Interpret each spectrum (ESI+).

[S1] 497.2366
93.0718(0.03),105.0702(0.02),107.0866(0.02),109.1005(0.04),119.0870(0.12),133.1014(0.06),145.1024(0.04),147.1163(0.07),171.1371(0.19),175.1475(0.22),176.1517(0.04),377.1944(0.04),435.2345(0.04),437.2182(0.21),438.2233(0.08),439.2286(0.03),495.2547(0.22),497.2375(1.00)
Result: Best ion formula, uncertain: C23H38NaO10+. RT = 221 s.
Assigned peaks: 497.2375 = precursor | 437.2182 = C23H33O8+ (H5NaO2 lost) | 435.2345 = C22H36NaO7+ (CH2O3 lost) | 175.1475 = C13H19+ | 171.1371 = C10H19O2+ | 147.1163 = C11H15+ | 133.1014 = C10H13+ | 109.1005 = C8H13+ | 105.0702 = C8H9+

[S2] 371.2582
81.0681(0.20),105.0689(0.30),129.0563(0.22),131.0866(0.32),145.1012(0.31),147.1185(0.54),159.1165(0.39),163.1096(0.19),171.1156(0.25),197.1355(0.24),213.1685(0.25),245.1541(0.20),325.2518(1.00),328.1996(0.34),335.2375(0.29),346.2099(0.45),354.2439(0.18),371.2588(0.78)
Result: Ion formula C24H35O3+; adduct and structure open. RT = 221 s

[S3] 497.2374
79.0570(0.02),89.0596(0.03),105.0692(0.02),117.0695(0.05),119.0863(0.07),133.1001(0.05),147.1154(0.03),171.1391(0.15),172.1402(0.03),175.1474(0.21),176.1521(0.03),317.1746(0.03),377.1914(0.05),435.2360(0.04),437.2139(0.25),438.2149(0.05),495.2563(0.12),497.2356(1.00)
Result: Precursor loses C6H12O6 to 317.1746. Small ions: 117.0695 C9H9+, 105.0692 C8H9+, 89.0596 C4H9O2+. Formula: undetermined. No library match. RT = 222 s

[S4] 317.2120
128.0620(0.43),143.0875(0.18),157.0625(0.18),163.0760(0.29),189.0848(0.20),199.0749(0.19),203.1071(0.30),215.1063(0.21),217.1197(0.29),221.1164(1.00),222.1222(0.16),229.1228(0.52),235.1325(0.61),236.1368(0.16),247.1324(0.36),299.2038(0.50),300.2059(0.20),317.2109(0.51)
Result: Best ion formula, uncertain: C20H29O3+. RT = 222 s.
Assigned peaks: 317.2109 = precursor | 247.1324 = C15H19O3+ (C5H10 lost) | 235.1325 = C14H19O3+ (C6H10 lost) | 229.1228 = C15H17O2+ (C5H12O lost) | 221.1164 = C13H17O3+ (C7H12 lost) | 215.1063 = C14H15O2+ (C6H14O lost) | 203.1071 = C13H15O2+ (C7H14O lost) | 163.0760 = C10H11O2+ (C10H18O lost) | 128.0620 = C10H8+•
Candidates for C20H28O3 [M+H]+, with the chance of each: 0.32 Taxodone, CC(C)C1=CC2=CC(O)C3C(C)(C)CCCC3(C)C2=C(O)C1=O | 0.05 6-Hydroxysugiol, CC(C)c1cc2c(cc1O)C1(C)CCCC(C)(C)C1C(O)C2=O | 0.63 something else

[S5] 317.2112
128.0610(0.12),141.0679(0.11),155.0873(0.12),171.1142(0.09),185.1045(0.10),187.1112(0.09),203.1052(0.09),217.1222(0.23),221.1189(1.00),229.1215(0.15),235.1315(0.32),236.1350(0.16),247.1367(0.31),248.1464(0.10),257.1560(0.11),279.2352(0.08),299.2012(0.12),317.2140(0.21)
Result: C20H29O3+; most likely C20H28O3 as [M+H]+. No structure assigned. RT = 223 s

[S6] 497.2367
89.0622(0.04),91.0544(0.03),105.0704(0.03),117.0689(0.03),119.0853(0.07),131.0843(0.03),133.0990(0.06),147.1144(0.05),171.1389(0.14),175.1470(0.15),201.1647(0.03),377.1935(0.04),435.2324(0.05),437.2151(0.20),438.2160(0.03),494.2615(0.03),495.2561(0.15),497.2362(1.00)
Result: Precursor loses C2H4O2 to 437.2151. Small ions: 119.0853 C9H11+, 105.0704 C8H9+, 91.0544 C7H7+. Formula: undetermined. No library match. RT = 223 s

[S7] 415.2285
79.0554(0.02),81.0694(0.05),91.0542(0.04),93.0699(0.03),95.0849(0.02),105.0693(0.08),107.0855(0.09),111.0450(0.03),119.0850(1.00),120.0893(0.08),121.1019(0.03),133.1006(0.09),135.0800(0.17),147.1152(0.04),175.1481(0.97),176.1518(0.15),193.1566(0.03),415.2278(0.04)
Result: Small ions: 133.1006 C10H13+, 119.0850 C9H11+, 107.0855 C8H11+, 105.0693 C8H9+. Formula: undetermined. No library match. RT = 224 s

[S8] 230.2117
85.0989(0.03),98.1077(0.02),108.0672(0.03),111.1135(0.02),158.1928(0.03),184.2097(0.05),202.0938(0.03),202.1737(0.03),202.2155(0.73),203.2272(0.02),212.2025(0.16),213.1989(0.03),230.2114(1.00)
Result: C13H28NO2+; most likely C13H27NO2 as [M+H]+. No structure assigned. This scan alone may not settle the call. RT = 224 s.
Assigned peaks: 230.2114 = precursor | 202.2155 = C12H28NO+ (CO lost)

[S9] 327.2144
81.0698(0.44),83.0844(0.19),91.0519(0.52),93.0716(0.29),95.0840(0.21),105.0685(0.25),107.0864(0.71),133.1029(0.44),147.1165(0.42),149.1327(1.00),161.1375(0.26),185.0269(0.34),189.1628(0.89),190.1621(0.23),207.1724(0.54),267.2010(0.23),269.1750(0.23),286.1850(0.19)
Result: Small ions: 149.1327 C11H17+, 147.1165 C11H15+, 81.0698 C6H9+. Formula: undetermined. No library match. RT = 224 s

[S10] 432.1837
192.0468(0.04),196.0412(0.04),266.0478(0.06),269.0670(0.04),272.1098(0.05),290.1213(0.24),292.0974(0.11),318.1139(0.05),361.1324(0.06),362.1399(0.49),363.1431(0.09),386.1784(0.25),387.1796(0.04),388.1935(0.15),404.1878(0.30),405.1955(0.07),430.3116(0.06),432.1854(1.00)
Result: Precursor loses CO to 404.1878, CO2 to 388.1935, CH2O2 to 386.1784. Formula: undetermined. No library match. RT = 228 s

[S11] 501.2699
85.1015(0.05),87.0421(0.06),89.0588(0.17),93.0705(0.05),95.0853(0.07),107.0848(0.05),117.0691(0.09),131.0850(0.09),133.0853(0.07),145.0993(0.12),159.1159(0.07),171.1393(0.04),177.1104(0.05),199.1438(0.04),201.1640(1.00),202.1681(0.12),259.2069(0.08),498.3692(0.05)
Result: C25H41O10+; most likely C25H40O10 as [M+H]+. No structure assigned. RT = 231 s.
Assigned peaks: 201.1640 = C15H21+ | 159.1159 = C12H15+ | 133.0853 = C6H13O3+ | 131.0850 = C10H11+ | 117.0691 = C9H9+ | 107.0848 = C8H11+ | 95.0853 = C7H11+ | 93.0705 = C7H9+ | 89.0588 = C4H9O2+ | 85.1015 = C6H13+

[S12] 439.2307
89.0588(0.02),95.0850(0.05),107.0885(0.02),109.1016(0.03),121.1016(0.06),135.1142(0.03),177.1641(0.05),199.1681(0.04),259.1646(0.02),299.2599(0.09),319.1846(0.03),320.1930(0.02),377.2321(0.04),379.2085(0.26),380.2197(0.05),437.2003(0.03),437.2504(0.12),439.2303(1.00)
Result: Best ion formula, uncertain: C21H36NaO8+. This scan alone may not settle the call. RT = 241 s.
Assigned peaks: 439.2303 = precursor | 380.2197 = C21H32O6+• | 379.2085 = C19H32NaO6+ (C2H4O2 lost) | 177.1641 = C13H21+ | 121.1016 = C9H13+ | 109.1016 = C8H13+ | 95.0850 = C7H11+ | 89.0588 = C4H9O2+

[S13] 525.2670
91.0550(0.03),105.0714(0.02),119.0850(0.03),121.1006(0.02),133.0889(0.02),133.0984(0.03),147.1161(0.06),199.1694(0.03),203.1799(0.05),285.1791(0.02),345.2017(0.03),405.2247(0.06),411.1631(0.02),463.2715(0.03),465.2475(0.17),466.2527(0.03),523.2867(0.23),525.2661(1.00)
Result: Small ions: 147.1161 C11H15+, 121.1006 C9H13+, 119.0850 C9H11+. Formula: undetermined. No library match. RT = 242 s

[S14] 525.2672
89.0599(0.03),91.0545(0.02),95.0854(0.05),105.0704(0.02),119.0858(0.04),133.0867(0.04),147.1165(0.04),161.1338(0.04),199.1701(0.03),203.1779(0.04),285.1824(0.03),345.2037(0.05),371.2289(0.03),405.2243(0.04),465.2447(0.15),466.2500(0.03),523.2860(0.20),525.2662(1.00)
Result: Precursor loses C2H4O2 to 465.2447, C6H12O6 to 345.2037. Small ions: 147.1165 C11H15+, 119.0858 C9H11+, 105.0704 C8H9+, 95.0854 C7H11+, 91.0545 C7H7+, 89.0599 C4H9O2+. Formula: undetermined. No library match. RT = 244 s

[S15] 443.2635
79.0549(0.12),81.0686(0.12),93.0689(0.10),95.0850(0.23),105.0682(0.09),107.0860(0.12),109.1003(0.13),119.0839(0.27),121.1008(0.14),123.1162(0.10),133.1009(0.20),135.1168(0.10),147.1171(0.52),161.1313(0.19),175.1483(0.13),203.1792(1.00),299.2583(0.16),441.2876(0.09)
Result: Best ion formula, uncertain: C23H39O8+. RT = 245 s.
Assigned peaks: 299.2583 = C18H35O3+ (C5H4O5 lost) | 203.1792 = C15H23+ | 175.1483 = C13H19+ | 147.1171 = C11H15+ | 135.1168 = C10H15+ | 133.1009 = C10H13+ | 123.1162 = C9H15+ | 121.1008 = C9H13+ | 109.1003 = C8H13+ | 107.0860 = C8H11+ | 95.0850 = C7H11+ | 93.0689 = C7H9+ | 79.0549 = C6H7+
Candidates for C23H38O8 [M+H]+, with the chance of each: 0.11 Cochliobolin E, CC(=O)OCC1C2C(COC3OC(CO)C(O)C(O)C3O)=C(C)C1(C)CCC2C(C)C | 0.89 something else

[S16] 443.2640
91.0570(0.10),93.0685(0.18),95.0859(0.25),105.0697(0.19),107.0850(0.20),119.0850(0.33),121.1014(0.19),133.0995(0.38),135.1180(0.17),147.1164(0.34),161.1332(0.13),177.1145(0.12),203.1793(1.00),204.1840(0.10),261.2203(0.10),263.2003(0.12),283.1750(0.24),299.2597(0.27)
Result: C23H39O8+; most likely C23H38O8 as [M+H]+. No structure assigned. This scan alone may not settle the call. RT = 246 s.
Assigned peaks: 283.1750 = C12H27O7+ (C11H12O lost) | 263.2003 = C17H27O2+ (C6H12O6 lost) | 261.2203 = C18H29O+ (C5H10O7 lost) | 203.1793 = C15H23+ | 161.1332 = C12H17+ | 147.1164 = C11H15+ | 121.1014 = C9H13+ | 119.0850 = C9H11+ | 107.0850 = C8H11+ | 105.0697 = C8H9+ | 95.0859 = C7H11+

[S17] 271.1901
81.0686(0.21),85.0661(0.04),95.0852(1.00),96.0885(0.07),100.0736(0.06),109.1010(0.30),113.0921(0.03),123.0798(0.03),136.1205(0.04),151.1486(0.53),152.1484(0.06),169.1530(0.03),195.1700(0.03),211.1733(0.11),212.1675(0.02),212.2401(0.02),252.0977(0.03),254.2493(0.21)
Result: Ion formula C15H27O4+; adduct and structure open. This scan alone may not settle the call. RT = 247 s.
Assigned peaks: 151.1486 = C11H19+ (C4H8O4 lost) | 109.1010 = C8H13+ (C7H14O4 lost) | 95.0852 = C7H11+ (C8H16O4 lost)

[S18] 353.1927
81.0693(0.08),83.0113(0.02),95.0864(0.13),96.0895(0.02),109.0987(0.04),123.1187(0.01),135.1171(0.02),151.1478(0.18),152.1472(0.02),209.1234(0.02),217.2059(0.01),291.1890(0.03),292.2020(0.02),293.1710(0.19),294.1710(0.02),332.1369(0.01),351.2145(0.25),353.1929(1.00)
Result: Best ion formula, uncertain: C17H30NaO6+. This scan alone may not settle the call. RT = 248 s.
Assigned peaks: 353.1929 = precursor | 293.1710 = C15H26NaO4+ (C2H4O2 lost) | 151.1478 = C11H19+ | 135.1171 = C10H15+ | 95.0864 = C7H11+ | 83.0113 = C2H4NaO2+ | 81.0693 = C6H9+

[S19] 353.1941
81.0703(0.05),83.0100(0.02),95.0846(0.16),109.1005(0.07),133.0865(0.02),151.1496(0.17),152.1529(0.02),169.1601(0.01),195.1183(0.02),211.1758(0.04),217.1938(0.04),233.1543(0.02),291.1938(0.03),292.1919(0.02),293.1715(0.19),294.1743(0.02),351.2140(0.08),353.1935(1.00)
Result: Best ion formula, uncertain: C17H30NaO6+. This scan alone may not settle the call. RT = 249 s.
Assigned peaks: 353.1935 = precursor | 293.1715 = C15H26NaO4+ (C2H4O2 lost) | 291.1938 = C16H28NaO3+ (CH2O3 lost) | 233.1543 = C15H21O2+ (C2H9NaO4 lost) | 133.0865 = C6H13O3+ | 109.1005 = C8H13+ | 95.0846 = C7H11+ | 83.0100 = C2H4NaO2+ | 81.0703 = C6H9+

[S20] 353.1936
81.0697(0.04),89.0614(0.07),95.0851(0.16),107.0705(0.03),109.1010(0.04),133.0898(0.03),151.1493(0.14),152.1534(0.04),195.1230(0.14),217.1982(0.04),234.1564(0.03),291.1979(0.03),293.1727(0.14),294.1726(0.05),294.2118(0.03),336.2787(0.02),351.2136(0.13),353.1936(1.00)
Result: Best ion formula, uncertain: C17H30NaO6+. This scan alone may not settle the call. RT = 249 s

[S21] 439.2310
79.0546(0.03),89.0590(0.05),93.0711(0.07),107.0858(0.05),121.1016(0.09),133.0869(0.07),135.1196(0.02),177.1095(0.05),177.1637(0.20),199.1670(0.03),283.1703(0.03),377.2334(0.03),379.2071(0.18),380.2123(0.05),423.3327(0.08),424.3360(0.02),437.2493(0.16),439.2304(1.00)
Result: Best ion formula, uncertain: C21H36NaO8+. This scan alone may not settle the call. RT = 251 s

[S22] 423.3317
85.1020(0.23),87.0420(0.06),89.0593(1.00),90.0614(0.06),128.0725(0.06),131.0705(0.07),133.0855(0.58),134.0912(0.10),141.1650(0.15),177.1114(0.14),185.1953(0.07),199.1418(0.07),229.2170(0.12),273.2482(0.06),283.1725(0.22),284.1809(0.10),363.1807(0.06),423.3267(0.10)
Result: C22H47O7+; most likely C22H46O7 as [M+H]+. No structure assigned. Likely class: Organooxygen compounds. This scan alone may not settle the call. RT = 252 s.
Assigned peaks: 423.3267 = precursor | 229.2170 = C14H29O2+ (C8H18O5 lost) | 177.1114 = C8H17O4+ | 133.0855 = C6H13O3+ | 131.0705 = C6H11O3+ | 89.0593 = C4H9O2+ | 85.1020 = C6H13+
Candidates for C22H46O7 [M+H]+, with the chance of each: 0.42 CCCCCCCCCCOCCOCCOCCOCCOCCOCCO | 0.03 CC(C)CCCCCCCOCCOCCOCCOCCOCCOCCO | 0.03 CCCCCC(CCC)COCCOCCOCCOCCOCCOCCO | 0.52 something else

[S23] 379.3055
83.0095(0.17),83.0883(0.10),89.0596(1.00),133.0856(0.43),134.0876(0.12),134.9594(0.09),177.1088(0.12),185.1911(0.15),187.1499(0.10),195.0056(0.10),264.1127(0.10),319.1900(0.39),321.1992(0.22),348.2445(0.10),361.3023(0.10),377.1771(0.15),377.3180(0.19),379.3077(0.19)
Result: Best ion formula, uncertain: C20H43O6+. RT = 255 s

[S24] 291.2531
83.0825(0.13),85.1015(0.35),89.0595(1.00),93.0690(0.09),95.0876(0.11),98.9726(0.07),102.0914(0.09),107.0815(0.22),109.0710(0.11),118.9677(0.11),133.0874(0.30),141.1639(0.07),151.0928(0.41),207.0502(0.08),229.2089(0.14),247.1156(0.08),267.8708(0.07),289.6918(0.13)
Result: Ion formula C16H35O4+; adduct and structure open. This scan alone may not settle the call. RT = 257 s

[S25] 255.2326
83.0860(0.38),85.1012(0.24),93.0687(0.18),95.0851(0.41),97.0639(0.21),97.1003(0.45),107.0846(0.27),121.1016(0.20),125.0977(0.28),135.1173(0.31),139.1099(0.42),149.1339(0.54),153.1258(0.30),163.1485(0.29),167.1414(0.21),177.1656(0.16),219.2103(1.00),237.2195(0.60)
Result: Best ion formula, uncertain: C16H31O2+. Another ion of the same compound would help confirm this. RT = 260 s.
Assigned peaks: 219.2103 = C16H27+ (2 H2O lost) | 135.1173 = C10H15+ (C6H16O2 lost) | 121.1016 = C9H13+ (C7H18O2 lost) | 107.0846 = C8H11+ (C8H20O2 lost) | 97.1003 = C7H13+ (C9H18O2 lost) | 97.0639 = C6H9O+ (C10H22O lost) | 95.0851 = C7H11+ (C9H20O2 lost) | 85.1012 = C6H13+ (C10H18O2 lost) | 83.0860 = C6H11+ (C10H20O2 lost)

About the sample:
Organism or sample type: Homo sapiens
Acquired on: maXis
This injection: method: maXis QTOF LC-MS
Title: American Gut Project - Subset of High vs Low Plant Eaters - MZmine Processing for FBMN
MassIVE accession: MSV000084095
